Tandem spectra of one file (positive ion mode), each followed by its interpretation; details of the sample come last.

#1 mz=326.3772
184.2085 = 13; 186.2207 = 100 C12H28N+; 187.2222 = 12; 326.3773 = 80 C22H48N+ precursor
Call: Ion formula C22H48N+; adduct and structure open. This scan alone may not settle the call. (p = 0.97). RT = 12.8 min

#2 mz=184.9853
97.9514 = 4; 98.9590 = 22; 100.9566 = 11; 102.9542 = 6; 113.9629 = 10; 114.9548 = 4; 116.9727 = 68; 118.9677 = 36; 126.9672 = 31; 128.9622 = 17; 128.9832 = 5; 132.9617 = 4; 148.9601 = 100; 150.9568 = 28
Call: Reads as inorganic or metal-containing ion. (p = 0.80). RT = 13.7 min

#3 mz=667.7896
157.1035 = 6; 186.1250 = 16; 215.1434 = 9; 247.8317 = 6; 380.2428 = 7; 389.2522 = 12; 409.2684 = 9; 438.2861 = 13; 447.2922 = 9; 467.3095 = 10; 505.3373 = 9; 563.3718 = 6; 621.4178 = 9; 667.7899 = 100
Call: No confident formula. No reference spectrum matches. RT = 11.8 min

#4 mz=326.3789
82.9443 = 3; 158.0677 = 2; 184.2082 = 21; 185.2076 = 4; 186.1908 = 3; 186.2210 = 100 C12H28N+; 187.2238 = 9; 326.3767 = 88 C22H48N+ precursor
Call: [M]+ of C22H48N; a weak lead is Didecyl-dimethylammonium, CCCCCCCCCC[N+](C)(C)CCCCCCCCCC or something close to it. Likely class: Organonitrogen compounds. This scan alone may not settle the call. (p = 0.53). RT = 11.1 min.
Structure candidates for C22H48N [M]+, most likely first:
  Didecyl-dimethylammonium, CCCCCCCCCC[N+](C)(C)CCCCCCCCCC 0.53
  none of these 0.47

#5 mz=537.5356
281.2964 = 26 C18H37N2+; 282.2780 = 100 C18H36NO+; 283.2803 = 25; 284.2914 = 7; 299.3079 = 20; 300.3095 = 7; 329.1912 = 4; 383.2292 = 3; 516.4581 = 4
Call: Likely formula C34H68N2O2 ([M+H]+, ion C34H69N2O2+). This scan alone may not settle the call. (p = 0.93). RT = 10.2 min.
Structure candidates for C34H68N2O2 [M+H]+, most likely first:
  N-[2-(hexadecanoylamino)ethyl]hexadecanamide, CCCCCCCCCCCCCCCC(=O)NCCNC(=O)CCCCCCCCCCCCCCC 0.45
  none of these 0.55

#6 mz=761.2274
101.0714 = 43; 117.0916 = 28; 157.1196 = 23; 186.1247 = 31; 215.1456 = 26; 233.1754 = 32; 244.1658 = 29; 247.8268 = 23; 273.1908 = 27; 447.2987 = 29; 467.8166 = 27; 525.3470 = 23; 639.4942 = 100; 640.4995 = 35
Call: Fragments with one fitting formula: 117.0916 C6H13O2+, 101.0714 C4H9N2O+. No confident formula. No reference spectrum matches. RT = 11.7 min

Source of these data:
Organism or sample type: Mus musculus
Mass spectrometer: maXis
Preparation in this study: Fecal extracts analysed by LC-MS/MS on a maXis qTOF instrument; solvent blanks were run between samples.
Run details: material: feces; treatment: antibiotics (ampicillin, vancomycin, neomycin, metronidazole) and bile acid gavage; method: maXis qTOF, LC-MS/MS; time: 48 hours
Dataset: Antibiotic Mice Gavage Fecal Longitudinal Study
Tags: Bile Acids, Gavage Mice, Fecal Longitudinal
